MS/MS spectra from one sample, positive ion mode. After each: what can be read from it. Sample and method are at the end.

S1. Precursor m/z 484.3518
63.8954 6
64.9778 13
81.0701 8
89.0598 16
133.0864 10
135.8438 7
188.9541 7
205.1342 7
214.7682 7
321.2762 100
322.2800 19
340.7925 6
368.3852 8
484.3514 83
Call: By mass alone: 133.0864 C6H13O3+, 89.0598 C4H9O2+, 81.0701 C6H9+. Possible markers: 89.0598 (polyethylene glycol unit). No formula scored well. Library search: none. It comes off at 6.6 min.

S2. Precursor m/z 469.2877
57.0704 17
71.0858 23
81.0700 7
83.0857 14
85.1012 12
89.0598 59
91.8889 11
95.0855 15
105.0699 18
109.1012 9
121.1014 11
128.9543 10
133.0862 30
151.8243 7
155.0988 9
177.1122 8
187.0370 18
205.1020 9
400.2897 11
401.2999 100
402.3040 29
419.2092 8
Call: By mass alone: 133.0862 C6H13O3+, 121.1014 C9H13+, 109.1012 C8H13+, 105.0699 C8H9+, 95.0855 C7H11+, 89.0598 C4H9O2+, 85.1012 C6H13+, 83.0857 C6H11+, 81.0700 C6H9+, 71.0858 C5H11+, 57.0704 C4H9+. Possible markers: 133.0862 (polyethylene glycol unit), 89.0598 (polyethylene glycol unit). No formula scored well. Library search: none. It comes off at 7.0 min.

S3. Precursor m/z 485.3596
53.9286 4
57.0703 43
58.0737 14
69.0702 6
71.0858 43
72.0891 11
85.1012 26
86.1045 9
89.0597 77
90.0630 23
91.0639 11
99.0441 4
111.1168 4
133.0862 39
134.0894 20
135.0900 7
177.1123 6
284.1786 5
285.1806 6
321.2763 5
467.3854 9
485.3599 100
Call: Ion C29H50NaO4+, likely [M+Na]+ of C29H50O4; structure open. This ion alone may not settle the call. (p = 0.90). It comes off at 6.0 min.
Assigned peaks: 57.0703: C4H9+ | 69.0702: C5H9+ | 71.0858: C5H11+ | 85.1012: C6H13+ | 99.0441: C5H7O2+ | 111.1168: C8H15+ | 321.2763: C19H38NaO2+ | 485.3599: C29H50NaO4+ (precursor)

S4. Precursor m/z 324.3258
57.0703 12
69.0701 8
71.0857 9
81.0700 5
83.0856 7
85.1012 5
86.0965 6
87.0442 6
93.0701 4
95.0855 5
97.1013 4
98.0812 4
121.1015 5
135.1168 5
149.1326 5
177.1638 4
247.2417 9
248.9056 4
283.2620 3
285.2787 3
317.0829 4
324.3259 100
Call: Best ion formula, uncertain: C21H42NO+. (p = 0.81). It comes off at 7.6 min.
Assigned peaks: 57.0703: C4H9+ | 69.0701: C5H9+ | 71.0857: C5H11+ | 81.0700: C6H9+ | 83.0856: C6H11+ | 85.1012: C6H13+ | 86.0965: C5H12N+ | 93.0701: C7H9+ | 95.0855: C7H11+ | 97.1013: C7H13+ | 121.1015: C9H13+ | 135.1168: C10H15+ | 149.1326: C11H17+ | 177.1638: C13H21+ | 247.2417: C18H31+ | 324.3259: C21H42NO+ (precursor)

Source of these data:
Species: Homo sapiens
MS platform: Q Exactive
Study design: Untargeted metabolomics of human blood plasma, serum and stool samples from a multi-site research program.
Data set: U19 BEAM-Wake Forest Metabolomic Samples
Tags: Serum, Plasma, Fecal
Accession: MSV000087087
